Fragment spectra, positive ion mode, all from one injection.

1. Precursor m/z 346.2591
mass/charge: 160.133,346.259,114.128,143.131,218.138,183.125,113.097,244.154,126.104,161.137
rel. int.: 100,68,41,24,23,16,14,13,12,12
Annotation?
Tentative composition C18H36NO5+. A better scan would help confirm this. Observed at 3.5 min.
Annotated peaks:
  113.097: C7H13O+
  160.133: C8H18NO2+
  218.138: C10H20NO4+
  244.154: C12H22NO4+
  346.259: C18H36NO5+ (precursor)

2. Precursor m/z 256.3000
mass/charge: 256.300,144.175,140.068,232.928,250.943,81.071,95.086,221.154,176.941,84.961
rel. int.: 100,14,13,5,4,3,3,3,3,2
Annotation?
Tentative composition C17H38N+. A better scan would help confirm this. Observed at 3.5 min.

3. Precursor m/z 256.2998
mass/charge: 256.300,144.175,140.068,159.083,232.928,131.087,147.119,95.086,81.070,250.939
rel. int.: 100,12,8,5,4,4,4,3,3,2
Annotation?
Tentative composition C17H38N+. A better scan would help confirm this. Observed at 3.5 min.

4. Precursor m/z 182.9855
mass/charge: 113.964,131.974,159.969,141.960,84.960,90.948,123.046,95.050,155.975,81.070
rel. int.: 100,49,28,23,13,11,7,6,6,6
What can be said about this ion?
Likely inorganic or metal-containing ion. Observed at 3.5 min.

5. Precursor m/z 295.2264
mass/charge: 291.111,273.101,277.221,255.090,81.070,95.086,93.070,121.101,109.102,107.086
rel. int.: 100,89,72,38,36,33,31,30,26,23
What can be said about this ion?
The ion is C18H31O3+. Observed at 3.6 min.

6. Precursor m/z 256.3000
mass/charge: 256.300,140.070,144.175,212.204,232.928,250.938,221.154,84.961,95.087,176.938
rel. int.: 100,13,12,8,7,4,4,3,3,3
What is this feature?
Tentative composition C17H38N+. A better scan would help confirm this. Observed at 3.4 min.

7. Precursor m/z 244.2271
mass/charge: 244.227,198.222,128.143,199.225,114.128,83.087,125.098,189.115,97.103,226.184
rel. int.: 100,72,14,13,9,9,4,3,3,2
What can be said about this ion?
The ion is C14H30NO2+. A better scan would help confirm this. Observed at 3.5 min.
Annotated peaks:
  114.128: C7H16N+
  128.143: C8H18N+
  198.222: C13H28N+ (loss of CH2O2)
  244.227: C14H30NO2+ (precursor)

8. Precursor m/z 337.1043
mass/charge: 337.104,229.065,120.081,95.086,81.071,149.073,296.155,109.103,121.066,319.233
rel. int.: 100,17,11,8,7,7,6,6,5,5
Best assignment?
Low-mass fragments fit 121.066 C8H9O+, 120.081 C8H10N+, 95.086 C7H11+. No confident formula. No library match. Observed at 3.5 min.

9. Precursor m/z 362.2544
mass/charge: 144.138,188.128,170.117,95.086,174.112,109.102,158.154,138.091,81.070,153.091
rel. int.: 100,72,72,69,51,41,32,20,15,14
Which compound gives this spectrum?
Tentative composition C18H36NO6+. The call may need more than this one scan. Observed at 3.3 min.
Annotated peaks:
  81.070: C6H9+
  95.086: C7H11+
  109.102: C8H13+
  153.091: C9H13O2+
  158.154: C9H20NO+
  170.117: C9H16NO2+
  174.112: C8H16NO3+
  188.128: C9H18NO3+

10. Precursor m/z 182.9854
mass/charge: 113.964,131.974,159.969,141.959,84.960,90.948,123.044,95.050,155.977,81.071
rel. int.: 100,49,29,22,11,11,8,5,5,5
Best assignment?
Likely inorganic or metal-containing ion. Observed at 3.4 min.

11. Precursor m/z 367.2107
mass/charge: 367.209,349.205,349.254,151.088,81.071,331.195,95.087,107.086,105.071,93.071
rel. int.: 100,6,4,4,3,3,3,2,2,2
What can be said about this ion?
Low-mass fragments fit 107.086 C8H11+, 105.071 C8H9+, 93.071 C7H9+. No confident formula. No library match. Observed at 3.3 min.

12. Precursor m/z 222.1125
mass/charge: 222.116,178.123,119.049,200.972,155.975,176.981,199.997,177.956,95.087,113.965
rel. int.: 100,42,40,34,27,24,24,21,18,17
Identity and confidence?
Precursor loses CO2 to 178.123. No confident formula. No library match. Observed at 3.4 min.

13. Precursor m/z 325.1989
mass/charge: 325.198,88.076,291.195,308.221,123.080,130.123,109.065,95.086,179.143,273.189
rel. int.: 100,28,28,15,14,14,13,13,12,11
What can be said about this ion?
Low-mass fragments fit 95.086 C7H11+, 88.076 C4H10NO+. No confident formula. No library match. Observed at 3.3 min.

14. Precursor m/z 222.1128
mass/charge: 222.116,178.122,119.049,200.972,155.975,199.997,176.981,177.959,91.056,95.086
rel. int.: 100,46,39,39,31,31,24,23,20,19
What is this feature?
Precursor loses CO2 to 178.122. Low-mass fragments fit 95.086 C7H11+. No confident formula. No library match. Observed at 3.3 min.

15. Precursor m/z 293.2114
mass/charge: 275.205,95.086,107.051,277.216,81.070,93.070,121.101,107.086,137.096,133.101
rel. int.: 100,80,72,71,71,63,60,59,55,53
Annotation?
Low-mass fragments fit 107.086 C8H11+, 95.086 C7H11+, 93.070 C7H9+, 81.070 C6H9+. No confident formula. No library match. Observed at 3.2 min.

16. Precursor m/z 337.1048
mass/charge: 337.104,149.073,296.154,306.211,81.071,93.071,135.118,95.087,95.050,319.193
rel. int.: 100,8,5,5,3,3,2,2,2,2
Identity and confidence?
Tentative composition C18H18NaO5+. A better scan would help confirm this. Observed at 3.4 min.

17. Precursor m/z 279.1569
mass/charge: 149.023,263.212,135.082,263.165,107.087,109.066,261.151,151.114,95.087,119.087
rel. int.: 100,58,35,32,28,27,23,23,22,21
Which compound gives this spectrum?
No confident formula. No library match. Observed at 3.3 min.

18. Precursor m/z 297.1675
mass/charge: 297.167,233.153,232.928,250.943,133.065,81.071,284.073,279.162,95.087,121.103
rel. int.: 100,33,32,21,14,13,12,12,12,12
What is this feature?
Precursor loses CH2O2 + H2O to 233.153. No confident formula. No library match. Observed at 3.3 min.

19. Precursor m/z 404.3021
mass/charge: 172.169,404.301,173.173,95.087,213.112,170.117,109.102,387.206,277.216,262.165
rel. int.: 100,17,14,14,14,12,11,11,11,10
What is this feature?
Tentative composition C21H42NO6+. A better scan would help confirm this. Observed at 3.5 min.
Annotated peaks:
  109.102: C8H13+
  170.117: C9H16NO2+
  172.169: C10H22NO+
  213.112: C11H17O4+
  262.165: C12H24NO5+
  277.216: C18H29O2+
  404.301: C21H42NO6+ (precursor)

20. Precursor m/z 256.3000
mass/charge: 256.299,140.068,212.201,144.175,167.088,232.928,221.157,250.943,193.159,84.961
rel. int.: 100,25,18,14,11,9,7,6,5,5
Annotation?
Tentative composition C17H38N+. The call may need more than this one scan. Observed at 3.3 min.

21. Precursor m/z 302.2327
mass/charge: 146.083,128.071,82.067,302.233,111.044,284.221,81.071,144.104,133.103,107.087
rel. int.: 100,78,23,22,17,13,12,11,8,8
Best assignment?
The ion is C16H32NO4+. A better scan would help confirm this. Observed at 3.5 min.

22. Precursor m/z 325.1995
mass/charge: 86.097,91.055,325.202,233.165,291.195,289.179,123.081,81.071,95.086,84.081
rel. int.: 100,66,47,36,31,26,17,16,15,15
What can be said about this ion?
Precursor loses 2 H2O to 289.179. Low-mass fragments fit 95.086 C7H11+, 91.055 C7H7+, 86.097 C5H12N+, 84.081 C5H10N+, 81.071 C6H9+. No confident formula. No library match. Observed at 3.4 min.

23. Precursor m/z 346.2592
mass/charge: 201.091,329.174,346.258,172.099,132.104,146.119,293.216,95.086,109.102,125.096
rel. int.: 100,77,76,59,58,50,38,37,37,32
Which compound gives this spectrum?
Tentative composition C18H36NO5+. Another ion of the same compound would help confirm this. Much of the strong signal is not assigned to this ion. Observed at 3.4 min.

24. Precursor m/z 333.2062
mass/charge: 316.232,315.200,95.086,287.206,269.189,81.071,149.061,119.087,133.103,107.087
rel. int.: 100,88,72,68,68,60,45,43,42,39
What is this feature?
Low-mass fragments fit 95.086 C7H11+. No confident formula. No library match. Observed at 3.4 min.

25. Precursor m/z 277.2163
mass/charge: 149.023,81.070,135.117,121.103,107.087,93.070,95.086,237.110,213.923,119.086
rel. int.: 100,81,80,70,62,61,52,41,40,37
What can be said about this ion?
Low-mass fragments fit 119.086 C9H11+, 95.086 C7H11+, 93.070 C7H9+, 81.070 C6H9+. No confident formula. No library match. Observed at 3.5 min.

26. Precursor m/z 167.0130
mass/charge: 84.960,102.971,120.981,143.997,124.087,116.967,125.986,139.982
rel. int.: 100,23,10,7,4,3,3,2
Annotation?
Likely inorganic or metal-containing ion. Observed at 3.3 min.

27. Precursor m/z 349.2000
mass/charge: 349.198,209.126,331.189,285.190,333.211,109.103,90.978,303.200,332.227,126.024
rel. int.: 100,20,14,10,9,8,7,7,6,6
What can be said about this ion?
Precursor loses H2O to 331.189. No confident formula. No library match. Observed at 3.3 min.

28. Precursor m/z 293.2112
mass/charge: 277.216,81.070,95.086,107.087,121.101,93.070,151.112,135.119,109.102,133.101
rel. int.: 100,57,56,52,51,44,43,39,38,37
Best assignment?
The ion is C18H29O3+. Class: Fatty Acyls. Observed at 3.3 min.
Annotated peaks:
  81.070: C6H9+
  93.070: C7H9+
  95.086: C7H11+
  109.102: C8H13+
  151.112: C10H15O+

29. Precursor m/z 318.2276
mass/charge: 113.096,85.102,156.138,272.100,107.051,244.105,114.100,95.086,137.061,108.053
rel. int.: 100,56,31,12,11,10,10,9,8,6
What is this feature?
Low-mass fragments fit 95.086 C7H11+, 85.102 C6H13+. Formula candidates: C16H32NO5+, score 0.21. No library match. Observed at 3.3 min.

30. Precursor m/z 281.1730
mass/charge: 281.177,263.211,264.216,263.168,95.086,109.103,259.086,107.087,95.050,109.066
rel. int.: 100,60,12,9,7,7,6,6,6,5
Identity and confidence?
Tentative composition C16H25O4+. The call may need more than this one scan. Observed at 3.2 min.

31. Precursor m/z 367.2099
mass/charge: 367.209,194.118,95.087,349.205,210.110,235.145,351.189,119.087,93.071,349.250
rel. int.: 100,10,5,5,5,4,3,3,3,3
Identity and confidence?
Tentative composition C20H31O6+. A better scan would help confirm this. Observed at 3.4 min.

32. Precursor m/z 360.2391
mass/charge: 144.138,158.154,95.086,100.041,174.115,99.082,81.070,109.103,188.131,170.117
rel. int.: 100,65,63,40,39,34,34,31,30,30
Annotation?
Low-mass fragments fit 95.086 C7H11+, 81.070 C6H9+. No confident formula. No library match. Observed at 3.3 min.

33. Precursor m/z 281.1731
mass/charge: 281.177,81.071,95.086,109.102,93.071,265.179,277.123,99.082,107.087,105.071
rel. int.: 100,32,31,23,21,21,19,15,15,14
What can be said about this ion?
Tentative composition C16H25O4+. The call may need more than this one scan. Observed at 3.5 min.

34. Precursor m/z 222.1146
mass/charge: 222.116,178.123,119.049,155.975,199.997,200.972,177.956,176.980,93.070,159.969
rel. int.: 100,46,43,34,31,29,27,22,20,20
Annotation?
Low-mass fragments fit 93.070 C7H9+. No confident formula. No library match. Observed at 3.5 min.

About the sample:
Study organism: Homo sapiens
Mass spectrometer: Q Exactive
Preparation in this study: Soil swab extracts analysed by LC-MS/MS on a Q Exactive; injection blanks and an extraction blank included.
Run details: health: post rupture; time: 14 days since placement; setting: pine forest; treatment: corpse decomposition; material: soil beneath corpse left hip
Study: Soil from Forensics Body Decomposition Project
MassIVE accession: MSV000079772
